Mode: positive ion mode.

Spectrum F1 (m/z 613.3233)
{"peak_list": [[148.1119, 100, "C10H14N+"], [192.1018, 27, "C11H14NO2+"], [613.3235, 13, "C32H45N4O8+ (precursor)"], [86.0970, 3], [244.1327, 3], [216.1377, 2]]}
Ion formula probably C32H45N4O8+. Estimated probability 0.58. RT 307 s.

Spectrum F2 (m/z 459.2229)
{"peak_list": [[211.1692, 100, "C13H23O2+"], [193.1585, 45, "C13H21O+"], [135.1168, 44, "C10H15+"], [109.1013, 37, "C8H13+"], [175.1479, 34, "C13H19+"], [165.0909, 22, "C10H13O2+"], [119.0856, 18, "C9H11+"], [137.0960, 8, "C9H13O+"], [121.1014, 8, "C9H13+"], [133.1014, 7, "C10H13+"], [95.0859, 6, "C7H11+"], [149.1322, 6, "C11H17+"], [337.2167, 6], [151.1486, 5, "C11H19+"], [85.0291, 4, "C4H5O2+"], [123.0808, 4], [337.1814, 4], [151.1111, 3], [123.1171, 3], [337.2721, 3], [138.8754, 3], [107.0859, 3], [308.9479, 3]]}
Tentatively CC1=CC(=O)CC(C)(C)C1CCC(C)OC1OC(COC(=O)CC(=O)O)C(O)C(O)C1O or a related isomer (C22H34O10, [M+H]+). Estimated probability 0.69. RT 312 s.
Chance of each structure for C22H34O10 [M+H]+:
  0.69 CC1=CC(=O)CC(C)(C)C1CCC(C)OC1OC(COC(=O)CC(=O)O)C(O)C(O)C1O
  0.31 something else

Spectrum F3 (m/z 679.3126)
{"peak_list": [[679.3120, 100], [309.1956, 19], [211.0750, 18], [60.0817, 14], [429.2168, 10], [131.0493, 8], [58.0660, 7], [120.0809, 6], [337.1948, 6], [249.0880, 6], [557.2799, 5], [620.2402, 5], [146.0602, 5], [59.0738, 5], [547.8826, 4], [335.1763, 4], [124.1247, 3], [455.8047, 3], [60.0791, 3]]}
Mass differences fit C3H9N to 620.2402. Small ions: 120.0809 C8H10N+, 58.0660 C3H8N+. Possible markers: 120.0809 (phenylalanine immonium). No formula scored well. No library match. RT 308 s.

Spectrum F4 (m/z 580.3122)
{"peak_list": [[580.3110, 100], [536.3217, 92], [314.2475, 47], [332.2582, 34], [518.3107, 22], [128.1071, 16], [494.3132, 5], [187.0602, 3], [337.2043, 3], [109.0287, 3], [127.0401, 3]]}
Mass differences fit CO2 to 536.3217. Tentative formulas, best first: C30H46NO10+ (score 0.78, explains 85%). If C30H46NO10+: assigned ions: 536.3217 C29H46NO8+, 518.3107 C29H44NO7+, 494.3132 C27H44NO7+, 332.2582 C21H34NO2+, 314.2475 C21H32NO+. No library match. RT 304 s.

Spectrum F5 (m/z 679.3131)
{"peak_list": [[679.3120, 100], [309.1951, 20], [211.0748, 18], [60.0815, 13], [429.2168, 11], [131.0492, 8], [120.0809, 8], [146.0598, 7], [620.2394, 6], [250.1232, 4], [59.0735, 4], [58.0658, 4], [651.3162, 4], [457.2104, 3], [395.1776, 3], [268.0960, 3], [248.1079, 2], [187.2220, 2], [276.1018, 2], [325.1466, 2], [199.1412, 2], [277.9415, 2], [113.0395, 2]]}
Mass differences fit C3H9N to 620.2394. Small ions: 120.0809 C8H10N+, 113.0395 C9H5+, 60.0815 C3H10N+, 58.0658 C3H8N+. Possible markers: 120.0809 (phenylalanine immonium). No formula scored well. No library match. RT 301 s.

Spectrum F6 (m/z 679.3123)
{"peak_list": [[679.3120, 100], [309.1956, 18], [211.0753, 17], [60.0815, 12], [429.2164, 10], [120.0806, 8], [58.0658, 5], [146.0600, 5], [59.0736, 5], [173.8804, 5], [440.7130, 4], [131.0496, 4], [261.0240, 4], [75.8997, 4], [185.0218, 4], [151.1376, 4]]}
Small ions: 120.0806 C8H10N+, 60.0815 C3H10N+, 58.0658 C3H8N+. Possible markers: 120.0806 (phenylalanine immonium). No formula scored well. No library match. RT 309 s.

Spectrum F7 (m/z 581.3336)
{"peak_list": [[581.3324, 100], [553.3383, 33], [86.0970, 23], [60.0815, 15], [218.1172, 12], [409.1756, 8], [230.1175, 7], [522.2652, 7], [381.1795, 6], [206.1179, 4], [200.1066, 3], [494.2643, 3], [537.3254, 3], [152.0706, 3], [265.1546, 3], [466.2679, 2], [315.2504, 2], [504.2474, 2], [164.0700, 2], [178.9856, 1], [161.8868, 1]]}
Mass differences fit CO to 553.3383. Small ions: 86.0970 C5H12N+, 60.0815 C3H10N+. Possible markers: 86.0970 (leucine or isoleucine immonium). No formula scored well. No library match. RT 310 s.

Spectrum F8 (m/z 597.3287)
{"peak_list": [[174.0912, 100, "C11H12NO+"], [148.1119, 22, "C10H14N+"], [164.1070, 19, "C10H14NO+"], [58.0659, 4, "C3H8N+"], [404.2174, 4, "C21H30N3O5+"], [432.2135, 3], [358.2122, 3], [597.3315, 2, "C32H45N4O7+ (precursor)"]]}
C32H45N4O7+; most likely C32H44N4O7 as [M+H]+. No structure assigned. Class: Carboxylic acids and derivatives. A better scan would help confirm this. Estimated probability 0.87. RT 312 s.

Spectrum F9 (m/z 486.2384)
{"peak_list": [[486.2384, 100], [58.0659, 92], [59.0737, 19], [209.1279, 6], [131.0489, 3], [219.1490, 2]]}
Small ions: 58.0659 C3H8N+. Tentative formulas, best first: C29H32N3O4+ (score 0.29, explains 96%). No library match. RT 314 s.

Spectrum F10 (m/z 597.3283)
{"peak_list": [[174.0912, 100, "C11H12NO+"], [148.1119, 27, "C10H14N+"], [164.1073, 19, "C10H14NO+"], [584.5009, 6], [432.2162, 6, "C27H30NO4+"], [474.2821, 5], [558.1711, 5], [400.2010, 5], [405.9779, 5], [143.9076, 4]]}
C32H45N4O7+; most likely C32H44N4O7 as [M+H]+. No structure assigned. A better scan would help confirm this. Estimated probability 0.88. RT 313 s.

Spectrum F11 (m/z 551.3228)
{"peak_list": [[164.1069, 100, "C10H14NO+"], [98.0604, 30, "C5H8NO+"], [551.3224, 28, "C31H43N4O5+ (precursor)"], [86.0968, 3]]}
Ion formula probably C31H43N4O5+. Class: Carboxylic acids and derivatives. Estimated probability 0.67. RT 309 s.

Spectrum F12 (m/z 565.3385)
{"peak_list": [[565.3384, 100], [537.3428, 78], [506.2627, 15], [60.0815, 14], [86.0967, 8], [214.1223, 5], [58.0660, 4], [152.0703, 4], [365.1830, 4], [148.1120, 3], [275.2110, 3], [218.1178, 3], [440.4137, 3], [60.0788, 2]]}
Mass differences fit CO to 537.3428. Small ions: 86.0967 C5H12N+, 60.0815 C3H10N+. No formula scored well. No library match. RT 314 s.

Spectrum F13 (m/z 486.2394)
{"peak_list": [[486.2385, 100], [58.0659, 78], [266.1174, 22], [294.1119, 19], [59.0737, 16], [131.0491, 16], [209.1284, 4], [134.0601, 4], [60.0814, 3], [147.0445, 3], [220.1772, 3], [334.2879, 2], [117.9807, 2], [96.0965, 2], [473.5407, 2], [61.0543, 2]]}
Small ions: 58.0659 C3H8N+. Tentative formulas, best first: C29H32N3O4+ (score 0.14, explains 84%). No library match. RT 312 s.

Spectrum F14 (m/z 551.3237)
{"peak_list": [[164.1069, 100, "C10H14NO+"], [98.0604, 28, "C5H8NO+"], [551.3223, 25, "C31H43N4O5+ (precursor)"], [86.0969, 3]]}
Ion formula probably C31H43N4O5+. Class: Carboxylic acids and derivatives. Estimated probability 0.67. RT 308 s.

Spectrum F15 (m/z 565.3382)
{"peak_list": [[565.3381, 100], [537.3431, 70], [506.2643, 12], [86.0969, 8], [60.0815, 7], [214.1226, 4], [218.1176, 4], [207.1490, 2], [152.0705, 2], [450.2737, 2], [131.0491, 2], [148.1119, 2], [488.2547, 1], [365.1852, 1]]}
Mass differences fit CO to 537.3431, C3H9N to 506.2643. Small ions: 86.0969 C5H12N+, 60.0815 C3H10N+. Tentative formulas, best first: C32H45N4O5+ (score 0.08, explains 100%). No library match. RT 314 s.

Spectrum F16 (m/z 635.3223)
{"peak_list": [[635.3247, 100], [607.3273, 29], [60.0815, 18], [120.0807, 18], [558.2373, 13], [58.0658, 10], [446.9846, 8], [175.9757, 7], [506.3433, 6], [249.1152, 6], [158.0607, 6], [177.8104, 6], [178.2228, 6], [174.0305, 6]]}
Mass differences fit CO to 607.3273. Small ions: 120.0807 C8H10N+, 60.0815 C3H10N+, 58.0658 C3H8N+. Possible markers: 120.0807 (phenylalanine immonium). No formula scored well. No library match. RT 308 s.

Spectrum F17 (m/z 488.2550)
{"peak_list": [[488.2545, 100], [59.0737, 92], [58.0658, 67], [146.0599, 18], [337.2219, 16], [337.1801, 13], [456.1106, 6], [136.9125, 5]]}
Small ions: 58.0658 C3H8N+. Tentative formulas, best first: C20H44NO8P2+ (score 0.10, explains 86%). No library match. RT 305 s.

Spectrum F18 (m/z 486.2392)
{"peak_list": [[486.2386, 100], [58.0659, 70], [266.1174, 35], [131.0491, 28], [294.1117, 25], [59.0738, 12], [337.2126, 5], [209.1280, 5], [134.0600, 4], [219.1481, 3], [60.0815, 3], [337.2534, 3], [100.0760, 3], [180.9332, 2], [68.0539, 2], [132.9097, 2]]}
Small ions: 58.0659 C3H8N+. Tentative formulas, best first: C29H32N3O4+ (score 0.43, explains 83%). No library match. RT 311 s.

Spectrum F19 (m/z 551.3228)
{"peak_list": [[164.1069, 100, "C10H14NO+"], [551.3224, 28, "C31H43N4O5+ (precursor)"], [98.0604, 27, "C5H8NO+"]]}
Ion formula probably C31H43N4O5+. Estimated probability 0.67. RT 310 s.

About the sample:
Species: Aglaonema commutatum
Acquired on: Orbitrap Fusion
Study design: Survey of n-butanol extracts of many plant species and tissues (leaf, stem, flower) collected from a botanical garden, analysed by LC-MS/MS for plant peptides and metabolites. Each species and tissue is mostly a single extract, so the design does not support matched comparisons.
Material: stem
Setting: botanical garden, adult live plants
Project: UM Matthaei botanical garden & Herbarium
